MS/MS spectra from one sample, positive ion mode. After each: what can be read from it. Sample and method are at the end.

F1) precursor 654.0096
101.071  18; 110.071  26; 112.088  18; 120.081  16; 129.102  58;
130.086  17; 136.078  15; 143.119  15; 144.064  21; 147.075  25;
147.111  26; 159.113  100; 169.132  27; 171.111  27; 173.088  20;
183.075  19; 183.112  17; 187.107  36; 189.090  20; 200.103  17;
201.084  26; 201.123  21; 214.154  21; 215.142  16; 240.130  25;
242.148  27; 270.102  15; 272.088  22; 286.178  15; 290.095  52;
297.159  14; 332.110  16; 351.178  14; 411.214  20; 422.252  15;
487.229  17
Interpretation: Small ions: 147.111 C6H15N2O2+, 147.075 C5H11N2O3+, 120.081 C8H10N+, 101.071 C4H9N2O+. Often a marker: 120.081 (phenylalanine immonium); isomers are possible. No formula scored well. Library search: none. tR 235 s.

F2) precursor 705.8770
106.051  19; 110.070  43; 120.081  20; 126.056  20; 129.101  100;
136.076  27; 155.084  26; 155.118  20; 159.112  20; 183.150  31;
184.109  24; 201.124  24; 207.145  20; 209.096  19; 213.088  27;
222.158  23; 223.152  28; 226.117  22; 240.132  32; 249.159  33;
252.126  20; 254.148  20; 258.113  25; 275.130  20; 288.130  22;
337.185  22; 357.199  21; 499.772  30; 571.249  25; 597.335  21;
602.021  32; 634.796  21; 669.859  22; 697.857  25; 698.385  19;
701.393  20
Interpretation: Losses from the precursor: 2 H2O to 669.859. Small ions: 120.081 C8H10N+. Often a marker: 120.081 (phenylalanine immonium); isomers are possible. No formula scored well. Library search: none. tR 243 s.

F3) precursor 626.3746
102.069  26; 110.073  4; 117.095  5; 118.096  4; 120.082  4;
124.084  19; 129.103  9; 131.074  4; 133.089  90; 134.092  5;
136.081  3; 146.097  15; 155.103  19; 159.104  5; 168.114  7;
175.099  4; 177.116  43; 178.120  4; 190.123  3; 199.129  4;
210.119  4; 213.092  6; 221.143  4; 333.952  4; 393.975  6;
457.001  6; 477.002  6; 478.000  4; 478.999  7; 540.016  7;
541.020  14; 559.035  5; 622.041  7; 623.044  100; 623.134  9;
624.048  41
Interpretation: Small ions: 146.097 C10H12N+. No formula scored well. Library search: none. tR 305 s.

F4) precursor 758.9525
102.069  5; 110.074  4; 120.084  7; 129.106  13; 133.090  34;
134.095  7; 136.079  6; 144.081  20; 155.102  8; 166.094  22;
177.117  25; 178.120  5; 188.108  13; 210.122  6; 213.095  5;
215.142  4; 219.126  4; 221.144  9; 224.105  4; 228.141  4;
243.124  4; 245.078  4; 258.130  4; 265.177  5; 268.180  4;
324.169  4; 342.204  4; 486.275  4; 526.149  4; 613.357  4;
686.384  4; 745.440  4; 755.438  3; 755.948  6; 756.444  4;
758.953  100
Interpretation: Small ions: 144.081 C10H10N+. No formula scored well. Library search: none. tR 320 s.

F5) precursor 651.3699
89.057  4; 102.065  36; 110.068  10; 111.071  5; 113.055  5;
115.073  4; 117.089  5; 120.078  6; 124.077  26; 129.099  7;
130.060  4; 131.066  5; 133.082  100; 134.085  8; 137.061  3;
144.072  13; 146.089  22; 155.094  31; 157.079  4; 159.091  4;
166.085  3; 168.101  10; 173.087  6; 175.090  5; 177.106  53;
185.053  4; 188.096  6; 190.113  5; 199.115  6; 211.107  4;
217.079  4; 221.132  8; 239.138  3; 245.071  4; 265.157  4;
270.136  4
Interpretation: Small ions: 124.077 C7H10NO+, 102.065 C3H8N3O+. No formula scored well. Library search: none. tR 341 s.

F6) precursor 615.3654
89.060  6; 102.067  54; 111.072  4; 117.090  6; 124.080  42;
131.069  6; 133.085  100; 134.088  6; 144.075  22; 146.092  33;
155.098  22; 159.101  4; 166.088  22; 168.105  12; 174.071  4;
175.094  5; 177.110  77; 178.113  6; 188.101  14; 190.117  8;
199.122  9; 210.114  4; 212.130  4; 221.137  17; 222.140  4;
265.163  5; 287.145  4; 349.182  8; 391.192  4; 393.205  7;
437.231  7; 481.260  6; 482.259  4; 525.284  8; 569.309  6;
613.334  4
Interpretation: Small ions: 144.075 C5H10N3O2+, 89.060 C4H9O2+. No formula scored well. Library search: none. tR 357 s.

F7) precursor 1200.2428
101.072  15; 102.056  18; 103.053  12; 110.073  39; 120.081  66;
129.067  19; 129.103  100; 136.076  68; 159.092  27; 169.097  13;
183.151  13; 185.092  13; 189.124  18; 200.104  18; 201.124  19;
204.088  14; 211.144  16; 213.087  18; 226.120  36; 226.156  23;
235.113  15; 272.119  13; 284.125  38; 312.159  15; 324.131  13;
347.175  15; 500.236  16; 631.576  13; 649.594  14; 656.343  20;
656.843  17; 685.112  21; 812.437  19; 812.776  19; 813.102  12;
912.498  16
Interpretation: Small ions: 136.076 C8H10NO+, 120.081 C8H10N+, 102.056 C4H8NO2+, 101.072 C4H9N2O+. Often a marker: 136.076 (tyrosine immonium), 120.081 (phenylalanine immonium); isomers are possible. No formula scored well. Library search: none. tR 401 s.

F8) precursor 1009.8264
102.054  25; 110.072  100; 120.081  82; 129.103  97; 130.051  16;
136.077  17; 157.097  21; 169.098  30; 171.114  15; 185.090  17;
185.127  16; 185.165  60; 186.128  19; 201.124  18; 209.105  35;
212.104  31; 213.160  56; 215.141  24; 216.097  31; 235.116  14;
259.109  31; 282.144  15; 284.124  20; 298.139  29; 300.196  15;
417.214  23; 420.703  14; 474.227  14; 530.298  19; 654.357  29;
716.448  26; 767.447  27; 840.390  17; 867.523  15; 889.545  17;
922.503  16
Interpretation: Small ions: 120.081 C8H10N+, 102.054 C4H8NO2+. Often a marker: 120.081 (phenylalanine immonium); isomers are possible. No formula scored well. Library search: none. tR 402 s.

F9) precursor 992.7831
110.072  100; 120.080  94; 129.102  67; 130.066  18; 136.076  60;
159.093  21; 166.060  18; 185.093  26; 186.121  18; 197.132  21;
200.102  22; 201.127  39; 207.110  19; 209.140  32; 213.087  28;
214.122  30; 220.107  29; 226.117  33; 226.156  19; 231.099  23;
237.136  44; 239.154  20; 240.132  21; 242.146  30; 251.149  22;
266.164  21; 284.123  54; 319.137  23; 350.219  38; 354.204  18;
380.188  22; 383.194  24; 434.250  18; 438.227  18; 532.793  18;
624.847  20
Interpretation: Small ions: 130.066 C9H8N+. Often a marker: 130.066 (indole methylene); isomers are possible. No formula scored well. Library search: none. tR 412 s.

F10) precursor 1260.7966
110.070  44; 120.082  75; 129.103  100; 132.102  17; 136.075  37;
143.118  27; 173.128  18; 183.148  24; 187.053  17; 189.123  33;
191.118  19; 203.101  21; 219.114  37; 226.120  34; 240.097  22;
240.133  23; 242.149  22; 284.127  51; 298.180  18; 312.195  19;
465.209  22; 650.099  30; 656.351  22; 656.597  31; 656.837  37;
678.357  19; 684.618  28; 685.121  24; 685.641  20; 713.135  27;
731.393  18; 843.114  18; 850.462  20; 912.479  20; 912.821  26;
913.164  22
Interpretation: Small ions: 120.082 C8H10N+. Often a marker: 120.082 (phenylalanine immonium); isomers are possible. No formula scored well. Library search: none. tR 412 s.

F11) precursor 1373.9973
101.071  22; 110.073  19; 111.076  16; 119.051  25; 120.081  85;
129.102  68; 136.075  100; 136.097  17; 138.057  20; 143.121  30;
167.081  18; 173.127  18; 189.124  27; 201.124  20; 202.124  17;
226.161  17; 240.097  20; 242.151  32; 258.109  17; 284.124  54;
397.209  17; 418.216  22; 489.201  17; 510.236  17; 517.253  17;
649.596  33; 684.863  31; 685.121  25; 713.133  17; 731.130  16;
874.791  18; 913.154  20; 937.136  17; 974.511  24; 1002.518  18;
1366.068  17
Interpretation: Small ions: 136.097 C5H14NO3+, 120.081 C8H10N+, 101.071 C4H9N2O+. Often a marker: 120.081 (phenylalanine immonium); isomers are possible. No formula scored well. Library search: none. tR 413 s.

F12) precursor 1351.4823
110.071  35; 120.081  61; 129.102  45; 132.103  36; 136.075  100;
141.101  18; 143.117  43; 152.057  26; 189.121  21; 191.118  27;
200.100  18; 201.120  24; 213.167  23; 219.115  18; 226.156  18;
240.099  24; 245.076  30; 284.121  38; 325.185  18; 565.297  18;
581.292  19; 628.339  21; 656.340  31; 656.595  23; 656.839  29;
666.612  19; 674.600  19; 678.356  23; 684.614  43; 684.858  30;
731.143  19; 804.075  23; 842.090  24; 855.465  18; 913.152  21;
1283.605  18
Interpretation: Small ions: 132.103 C6H14NO2+, 120.081 C8H10N+. Often a marker: 120.081 (phenylalanine immonium); isomers are possible. No formula scored well. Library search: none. tR 414 s.

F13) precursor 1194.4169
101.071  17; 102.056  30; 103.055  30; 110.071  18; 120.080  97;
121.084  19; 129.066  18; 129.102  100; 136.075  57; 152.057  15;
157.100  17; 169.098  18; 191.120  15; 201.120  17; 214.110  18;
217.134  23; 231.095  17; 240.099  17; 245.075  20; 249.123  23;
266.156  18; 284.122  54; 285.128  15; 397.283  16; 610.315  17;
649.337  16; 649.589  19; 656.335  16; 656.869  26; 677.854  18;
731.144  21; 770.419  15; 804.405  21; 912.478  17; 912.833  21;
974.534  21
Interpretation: Small ions: 102.056 C4H8NO2+, 101.071 C4H9N2O+. No formula scored well. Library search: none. tR 415 s.

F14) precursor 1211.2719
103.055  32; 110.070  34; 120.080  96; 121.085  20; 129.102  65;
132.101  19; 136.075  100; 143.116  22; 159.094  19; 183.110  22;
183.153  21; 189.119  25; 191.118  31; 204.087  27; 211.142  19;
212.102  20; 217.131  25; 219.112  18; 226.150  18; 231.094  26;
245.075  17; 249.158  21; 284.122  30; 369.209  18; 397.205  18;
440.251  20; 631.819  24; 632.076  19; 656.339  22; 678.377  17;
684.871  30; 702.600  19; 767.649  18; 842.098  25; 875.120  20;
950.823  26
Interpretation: Small ions: 120.080 C8H10N+, 103.055 C8H7+. Often a marker: 120.080 (phenylalanine immonium); isomers are possible. No formula scored well. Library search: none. tR 416 s.

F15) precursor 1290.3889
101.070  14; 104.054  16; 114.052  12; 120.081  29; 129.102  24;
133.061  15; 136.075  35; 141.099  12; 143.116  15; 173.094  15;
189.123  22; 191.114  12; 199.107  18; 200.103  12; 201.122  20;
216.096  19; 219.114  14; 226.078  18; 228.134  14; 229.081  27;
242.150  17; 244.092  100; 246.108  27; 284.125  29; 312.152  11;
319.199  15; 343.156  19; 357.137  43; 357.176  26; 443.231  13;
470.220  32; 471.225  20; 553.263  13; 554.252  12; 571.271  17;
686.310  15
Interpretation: Small ions: 120.081 C8H10N+, 101.070 C4H9N2O+. Often a marker: 120.081 (phenylalanine immonium); isomers are possible. No formula scored well. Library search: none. tR 417 s.

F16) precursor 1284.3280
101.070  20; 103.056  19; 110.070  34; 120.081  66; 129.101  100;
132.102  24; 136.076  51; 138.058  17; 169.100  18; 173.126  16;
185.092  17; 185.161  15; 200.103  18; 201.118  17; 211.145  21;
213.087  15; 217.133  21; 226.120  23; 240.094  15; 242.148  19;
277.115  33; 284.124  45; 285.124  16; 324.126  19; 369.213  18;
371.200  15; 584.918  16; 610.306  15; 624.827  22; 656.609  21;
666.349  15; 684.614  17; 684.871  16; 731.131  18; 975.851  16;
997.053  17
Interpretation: Small ions: 136.076 C8H10NO+, 120.081 C8H10N+, 101.070 C4H9N2O+. Often a marker: 136.076 (tyrosine immonium), 120.081 (phenylalanine immonium); isomers are possible. No formula scored well. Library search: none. tR 417 s.

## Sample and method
Species: Homo sapiens
Mass spectrometer: maXis
Material: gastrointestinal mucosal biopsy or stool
Method: aqueous extract, maXis
Study: Human dataset
Repository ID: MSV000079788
